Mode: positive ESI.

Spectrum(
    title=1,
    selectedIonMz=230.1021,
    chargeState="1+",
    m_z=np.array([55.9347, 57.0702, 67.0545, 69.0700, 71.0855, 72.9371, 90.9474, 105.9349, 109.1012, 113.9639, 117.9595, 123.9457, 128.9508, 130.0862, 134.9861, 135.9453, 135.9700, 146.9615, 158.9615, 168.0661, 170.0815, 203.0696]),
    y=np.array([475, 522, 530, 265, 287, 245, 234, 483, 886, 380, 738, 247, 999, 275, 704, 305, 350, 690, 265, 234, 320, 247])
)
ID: The ion is C10H16NO5+. This scan alone may not settle the call. Much of the strong signal is not assigned to this ion. Eluted at 12 s.

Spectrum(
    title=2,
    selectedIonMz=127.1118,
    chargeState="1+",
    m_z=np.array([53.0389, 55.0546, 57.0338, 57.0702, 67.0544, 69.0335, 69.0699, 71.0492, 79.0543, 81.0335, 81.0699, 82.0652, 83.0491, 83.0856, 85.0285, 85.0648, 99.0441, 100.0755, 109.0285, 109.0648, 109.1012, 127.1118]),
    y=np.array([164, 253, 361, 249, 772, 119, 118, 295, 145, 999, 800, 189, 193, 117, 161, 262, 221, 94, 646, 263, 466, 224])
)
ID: C8H15O+; most likely C8H14O as [M+H]+. No structure assigned. Eluted at 6 s.
Annotated peaks: m/z 53.0389 C4H5+ (C4H10O lost); m/z 55.0546 C4H7+ (C4H8O lost); m/z 57.0338 C3H5O+ (C5H10 lost); m/z 57.0702 C4H9+ (C4H6O lost); m/z 67.0544 C5H7+ (C3H8O lost); m/z 69.0335 C4H5O+ (C4H10 lost); m/z 69.0699 C5H9+ (C3H6O lost); m/z 71.0492 C4H7O+ (C4H8 lost); m/z 79.0543 C6H7+ (C2H8O lost); m/z 81.0699 C6H9+ (C2H6O lost); m/z 83.0491 C5H7O+ (C3H8 lost); m/z 83.0856 C6H11+ (C2H4O lost); m/z 85.0648 C5H9O+ (C3H6 lost); m/z 109.1012 C8H13+ (H2O lost); m/z 127.1118 C8H15O+ (precursor)

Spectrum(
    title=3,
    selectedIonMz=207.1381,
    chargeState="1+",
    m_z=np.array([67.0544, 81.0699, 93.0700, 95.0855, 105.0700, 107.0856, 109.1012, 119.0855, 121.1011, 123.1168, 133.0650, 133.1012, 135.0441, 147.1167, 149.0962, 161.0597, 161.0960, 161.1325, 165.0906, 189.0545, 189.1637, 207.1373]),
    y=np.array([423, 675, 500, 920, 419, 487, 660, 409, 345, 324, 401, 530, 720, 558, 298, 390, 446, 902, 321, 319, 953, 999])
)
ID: Neutral losses: C3H6 to 165.0906, CH2O2 to 161.1325, C2H6O to 161.0960, C2H4O2 to 147.1167. Small ions: 161.1325 C12H17+, 149.0962 C10H13O+, 147.1167 C11H15+, 133.1012 C10H13+, 123.1168 C9H15+, 121.1011 C9H13+, 119.0855 C9H11+, 109.1012 C8H13+, 107.0856 C8H11+, 105.0700 C8H9+, 95.0855 C7H11+, 93.0700 C7H9+, 81.0699 C6H9+, 67.0544 C5H7+. Eluted at 12 s.

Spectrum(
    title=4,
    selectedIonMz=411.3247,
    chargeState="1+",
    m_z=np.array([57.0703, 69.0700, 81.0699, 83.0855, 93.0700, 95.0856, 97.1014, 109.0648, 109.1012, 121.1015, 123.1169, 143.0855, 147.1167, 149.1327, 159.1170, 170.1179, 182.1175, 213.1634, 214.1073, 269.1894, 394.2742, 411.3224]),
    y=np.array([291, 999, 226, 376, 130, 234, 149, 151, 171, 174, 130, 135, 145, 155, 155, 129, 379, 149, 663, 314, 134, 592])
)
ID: Small ions: 170.1179 C9H16NO2+, 159.1170 C12H15+, 149.1327 C11H17+, 147.1167 C11H15+, 143.0855 C11H11+, 123.1169 C9H15+, 121.1015 C9H13+, 109.1012 C8H13+, 109.0648 C7H9O+, 97.1014 C7H13+, 95.0856 C7H11+, 93.0700 C7H9+, 83.0855 C6H11+, 81.0699 C6H9+, 69.0700 C5H9+, 57.0703 C4H9+. Eluted at 11 s.

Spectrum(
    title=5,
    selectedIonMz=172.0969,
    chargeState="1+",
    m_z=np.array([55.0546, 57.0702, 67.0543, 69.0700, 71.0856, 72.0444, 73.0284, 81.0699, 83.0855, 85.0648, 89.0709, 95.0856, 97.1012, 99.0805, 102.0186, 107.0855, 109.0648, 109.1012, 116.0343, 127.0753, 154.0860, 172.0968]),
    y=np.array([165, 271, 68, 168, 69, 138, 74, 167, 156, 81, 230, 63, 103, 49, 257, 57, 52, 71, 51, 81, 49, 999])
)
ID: C8H14NO3+; most likely C8H13NO3 as [M+H]+. No structure assigned. Eluted at 5 s.
Annotated peaks: m/z 55.0546 C4H7+; m/z 57.0702 C4H9+; m/z 67.0543 C5H7+; m/z 69.0700 C5H9+; m/z 71.0856 C5H11+; m/z 72.0444 C3H6NO+; m/z 73.0284 C3H5O2+ (C5H9NO lost); m/z 81.0699 C6H9+ (C2H5NO3 lost); m/z 83.0855 C6H11+ (C2H3NO3 lost); m/z 85.0648 C5H9O+ (C3H5NO2 lost); m/z 95.0856 C7H11+ (CH3NO3 lost); m/z 97.1012 C7H13+ (CHNO3 lost); m/z 99.0805 C6H11O+ (C2H3NO2 lost); m/z 102.0186 C3H4NO3+ (C5H10 lost); m/z 109.0648 C7H9O+ (CH5NO2 lost); m/z 116.0343 C4H6NO3+ (C4H8 lost); m/z 127.0753 C7H11O2+ (CH3NO lost); m/z 154.0860 C8H12NO2+ (H2O lost); m/z 172.0968 C8H14NO3+ (precursor)

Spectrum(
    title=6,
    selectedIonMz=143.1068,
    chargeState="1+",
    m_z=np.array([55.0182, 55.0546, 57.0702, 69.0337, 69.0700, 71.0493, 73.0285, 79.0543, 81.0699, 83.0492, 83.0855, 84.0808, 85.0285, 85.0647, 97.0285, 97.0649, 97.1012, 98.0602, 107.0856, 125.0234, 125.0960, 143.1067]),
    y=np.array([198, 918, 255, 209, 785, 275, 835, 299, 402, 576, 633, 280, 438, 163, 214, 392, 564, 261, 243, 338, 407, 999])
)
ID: Neutral losses: H2O to 125.0960, CH2O2 to 97.1012, C2H6O to 97.0649, C2H4O2 to 83.0855. Small ions: 125.0960 C8H13O+, 98.0602 C5H8NO+, 97.1012 C7H13+, 97.0649 C6H9O+, 85.0647 C5H9O+, 85.0285 C4H5O2+, 84.0808 C5H10N+, 83.0855 C6H11+, 83.0492 C5H7O+, 81.0699 C6H9+, 73.0285 C3H5O2+, 71.0493 C4H7O+, 69.0700 C5H9+, 69.0337 C4H5O+, 57.0702 C4H9+, 55.0546 C4H7+, 55.0182 C3H3O+. Often a marker: 84.0808 (lysine or pipecolate immonium); isomers are possible. Eluted at 8 s.

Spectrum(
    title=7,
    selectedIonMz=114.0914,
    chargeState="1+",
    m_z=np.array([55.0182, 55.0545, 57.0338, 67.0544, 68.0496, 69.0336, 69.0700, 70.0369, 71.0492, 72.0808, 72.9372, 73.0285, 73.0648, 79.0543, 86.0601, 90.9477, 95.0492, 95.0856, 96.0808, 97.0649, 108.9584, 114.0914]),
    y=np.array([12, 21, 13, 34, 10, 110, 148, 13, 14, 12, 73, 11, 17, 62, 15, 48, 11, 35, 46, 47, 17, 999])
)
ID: C6H12NO+; most likely C6H11NO as [M+H]+. No structure assigned. Eluted at 6 s.
Annotated peaks: m/z 55.0182 C3H3O+ (C3H9N lost); m/z 55.0545 C4H7+ (C2H5NO lost); m/z 57.0338 C3H5O+ (C3H7N lost); m/z 67.0544 C5H7+ (CH5NO lost); m/z 68.0496 C4H6N+ (C2H6O lost); m/z 69.0336 C4H5O+ (C2H7N lost); m/z 69.0700 C5H9+ (CH3NO lost); m/z 71.0492 C4H7O+ (C2H5N lost); m/z 72.0808 C4H10N+ (C2H2O lost); m/z 73.0648 C4H9O+ (C2H3N lost); m/z 79.0543 C6H7+ (H2O + NH3 lost); m/z 86.0601 C4H8NO+ (C2H4 lost); m/z 96.0808 C6H10N+ (H2O lost); m/z 97.0649 C6H9O+ (NH3 lost); m/z 114.0914 C6H12NO+ (precursor)
Possible structures (probability): Caprolactam, OC1=NCCCCC1 as [M+H]+ 23%; 1-imino-4-methylpentan-2-one, CC(C)CC(=O)C=N as [M+H]+ 4%; Aminocaproic acid, NCCCCCC(=O)O as [M+H-H2O]+ 3%; other 70%

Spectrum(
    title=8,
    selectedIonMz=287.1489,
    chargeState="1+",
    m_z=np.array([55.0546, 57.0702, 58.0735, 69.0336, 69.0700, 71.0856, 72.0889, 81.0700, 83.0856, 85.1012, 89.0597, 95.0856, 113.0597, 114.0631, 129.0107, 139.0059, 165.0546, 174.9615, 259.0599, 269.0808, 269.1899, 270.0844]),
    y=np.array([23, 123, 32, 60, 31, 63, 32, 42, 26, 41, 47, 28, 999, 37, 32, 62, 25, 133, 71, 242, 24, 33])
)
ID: [M+H]+ of C14H22O6; best candidate, uncertain: C=C(C)C(=O)OCCOCCOCCOC(=O)C(=C)C. Eluted at 9 s.
Annotated peaks: m/z 57.0702 C4H9+; m/z 69.0336 C4H5O+; m/z 71.0856 C5H11+; m/z 81.0700 C6H9+; m/z 85.1012 C6H13+; m/z 89.0597 C4H9O2+; m/z 113.0597 C6H9O2+
Possible structures for C14H22O6 [M+H]+ (probability): C=C(C)C(=O)OCCOCCOCCOC(=O)C(=C)C 56%; other 44%

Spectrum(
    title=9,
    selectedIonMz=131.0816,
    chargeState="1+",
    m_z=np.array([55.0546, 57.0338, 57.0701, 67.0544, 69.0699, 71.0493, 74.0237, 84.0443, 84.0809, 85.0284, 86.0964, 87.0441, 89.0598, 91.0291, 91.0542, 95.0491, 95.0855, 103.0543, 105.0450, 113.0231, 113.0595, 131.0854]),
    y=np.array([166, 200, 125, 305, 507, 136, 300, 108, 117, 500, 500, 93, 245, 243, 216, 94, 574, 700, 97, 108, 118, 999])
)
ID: Small ions: 95.0855 C7H11+, 89.0598 C4H9O2+, 87.0441 C4H7O2+, 85.0284 C4H5O2+, 84.0809 C5H10N+, 84.0443 C4H6NO+, 74.0237 C2H4NO2+, 71.0493 C4H7O+, 69.0699 C5H9+, 67.0544 C5H7+, 57.0701 C4H9+, 57.0338 C3H5O+, 55.0546 C4H7+. Often a marker: 89.0598 (polyethylene glycol unit), 84.0809 (lysine or pipecolate immonium), 84.0443 (glutamate or glutamine fragment); isomers are possible. Eluted at 7 s.

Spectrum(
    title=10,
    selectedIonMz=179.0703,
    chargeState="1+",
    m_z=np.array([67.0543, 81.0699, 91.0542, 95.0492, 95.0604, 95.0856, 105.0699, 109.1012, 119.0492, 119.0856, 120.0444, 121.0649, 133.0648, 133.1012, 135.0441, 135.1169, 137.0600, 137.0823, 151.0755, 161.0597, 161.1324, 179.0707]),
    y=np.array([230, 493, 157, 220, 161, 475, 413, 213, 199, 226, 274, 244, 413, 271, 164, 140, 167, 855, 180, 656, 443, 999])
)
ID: The ion is C10H11O3+. Eluted at 7 s.
Annotated peaks: m/z 67.0543 C5H7+; m/z 81.0699 C6H9+ (C4H2O3 lost); m/z 91.0542 C7H7+ (C3H4O3 lost); m/z 95.0492 C6H7O+ (C4H4O2 lost); m/z 95.0856 C7H11+ (C3O3 lost); m/z 105.0699 C8H9+ (C2H2O3 lost); m/z 119.0492 C8H7O+ (C2H4O2 lost); m/z 121.0649 C8H9O+ (C2H2O2 lost); m/z 133.0648 C9H9O+ (CH2O2 lost); m/z 135.0441 C8H7O2+ (C2H4O lost); m/z 137.0600 C8H9O2+ (C2H2O lost); m/z 151.0755 C9H11O2+ (CO lost); m/z 161.0597 C10H9O2+ (H2O lost); m/z 179.0707 C10H11O3+ (precursor)

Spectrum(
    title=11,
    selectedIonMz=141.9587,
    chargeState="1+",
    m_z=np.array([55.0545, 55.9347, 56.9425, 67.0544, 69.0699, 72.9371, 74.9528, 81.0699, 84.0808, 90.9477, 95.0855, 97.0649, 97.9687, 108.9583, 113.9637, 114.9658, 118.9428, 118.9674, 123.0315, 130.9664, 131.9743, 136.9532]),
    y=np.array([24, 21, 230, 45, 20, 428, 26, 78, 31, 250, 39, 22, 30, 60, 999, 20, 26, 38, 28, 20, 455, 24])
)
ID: Reads as inorganic or metal-containing ion. Eluted at 7 s.

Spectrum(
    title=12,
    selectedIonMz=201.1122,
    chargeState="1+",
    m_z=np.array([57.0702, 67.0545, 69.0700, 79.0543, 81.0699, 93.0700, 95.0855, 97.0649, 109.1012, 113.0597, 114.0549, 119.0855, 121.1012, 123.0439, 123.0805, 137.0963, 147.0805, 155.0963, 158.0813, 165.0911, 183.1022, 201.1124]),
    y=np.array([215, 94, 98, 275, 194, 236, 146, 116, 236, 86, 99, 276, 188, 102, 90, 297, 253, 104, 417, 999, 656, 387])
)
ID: C10H17O4+; most likely C10H16O4 as [M+H]+. No structure assigned. Eluted at 8 s.
Annotated peaks: m/z 57.0702 C4H9+; m/z 67.0545 C5H7+; m/z 69.0700 C5H9+; m/z 79.0543 C6H7+; m/z 81.0699 C6H9+; m/z 93.0700 C7H9+; m/z 95.0855 C7H11+; m/z 97.0649 C6H9O+; m/z 109.1012 C8H13+ (C2H4O4 lost); m/z 113.0597 C6H9O2+ (C4H8O2 lost); m/z 119.0855 C9H11+ (CH6O4 lost); m/z 121.1012 C9H13+ (CH4O4 lost); m/z 123.0439 C7H7O2+ (C3H10O2 lost); m/z 123.0805 C8H11O+ (C2H6O3 lost); m/z 137.0963 C9H13O+ (CH2O2 + H2O lost); m/z 147.0805 C10H11O+ (3 H2O lost); m/z 165.0911 C10H13O2+ (2 H2O lost); m/z 183.1022 C10H15O3+ (H2O lost); m/z 201.1124 C10H17O4+ (precursor)

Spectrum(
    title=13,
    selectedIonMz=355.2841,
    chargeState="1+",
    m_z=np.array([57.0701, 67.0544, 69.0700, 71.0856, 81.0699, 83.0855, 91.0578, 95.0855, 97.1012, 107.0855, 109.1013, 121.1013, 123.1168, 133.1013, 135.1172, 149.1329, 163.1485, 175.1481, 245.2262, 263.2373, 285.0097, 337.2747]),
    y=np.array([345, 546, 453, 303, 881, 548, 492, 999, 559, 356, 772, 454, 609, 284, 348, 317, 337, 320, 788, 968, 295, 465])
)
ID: C21H39O4+; most likely C21H38O4 as [M+H]+. No structure assigned. Eluted at 9 s.
Annotated peaks: m/z 57.0701 C4H9+; m/z 67.0544 C5H7+; m/z 69.0700 C5H9+; m/z 71.0856 C5H11+; m/z 81.0699 C6H9+; m/z 83.0855 C6H11+; m/z 95.0855 C7H11+; m/z 97.1012 C7H13+; m/z 107.0855 C8H11+; m/z 109.1013 C8H13+; m/z 121.1013 C9H13+; m/z 123.1168 C9H15+; m/z 133.1013 C10H13+; m/z 135.1172 C10H15+; m/z 149.1329 C11H17+; m/z 163.1485 C12H19+; m/z 175.1481 C13H19+; m/z 245.2262 C18H29+; m/z 263.2373 C18H31O+ (C3H8O3 lost); m/z 337.2747 C21H37O3+ (H2O lost)

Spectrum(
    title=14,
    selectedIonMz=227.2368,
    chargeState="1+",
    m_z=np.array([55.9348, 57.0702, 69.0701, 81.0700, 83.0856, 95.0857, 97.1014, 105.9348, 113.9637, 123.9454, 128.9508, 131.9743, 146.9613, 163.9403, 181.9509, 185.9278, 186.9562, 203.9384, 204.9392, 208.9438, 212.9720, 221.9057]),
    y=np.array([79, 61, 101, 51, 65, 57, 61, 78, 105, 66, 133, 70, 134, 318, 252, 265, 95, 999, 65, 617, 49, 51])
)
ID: The ion is C15H31O+. This scan alone may not settle the call. Much of the strong signal is not assigned to this ion. Eluted at 13 s.

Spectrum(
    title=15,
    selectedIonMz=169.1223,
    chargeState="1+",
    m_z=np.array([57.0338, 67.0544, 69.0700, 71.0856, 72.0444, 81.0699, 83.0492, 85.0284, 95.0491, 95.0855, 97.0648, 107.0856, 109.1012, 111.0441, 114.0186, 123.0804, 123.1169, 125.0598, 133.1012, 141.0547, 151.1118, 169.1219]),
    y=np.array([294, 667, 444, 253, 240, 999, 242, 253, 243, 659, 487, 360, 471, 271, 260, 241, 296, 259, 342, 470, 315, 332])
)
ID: Neutral losses: H2O to 151.1118, 2 H2O to 133.1012, CH2O2 to 123.1169, C2H4O2 to 109.1012. Small ions: 151.1118 C10H15O+, 125.0598 C7H9O2+, 123.1169 C9H15+, 123.0804 C8H11O+, 111.0441 C6H7O2+, 109.1012 C8H13+, 107.0856 C8H11+, 97.0648 C6H9O+, 95.0855 C7H11+, 95.0491 C6H7O+, 85.0284 C4H5O2+, 83.0492 C5H7O+, 81.0699 C6H9+, 71.0856 C5H11+, 69.0700 C5H9+, 67.0544 C5H7+, 57.0338 C3H5O+. Eluted at 6 s.

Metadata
Species: Alternaria
Mass spectrometer: Q Exactive
Time: 3 weeks
Extract: ethyl acetate
Method: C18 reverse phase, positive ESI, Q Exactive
Material: fungal culture extract
Title: Chemical and Genetic Fungal Diversity
Accession: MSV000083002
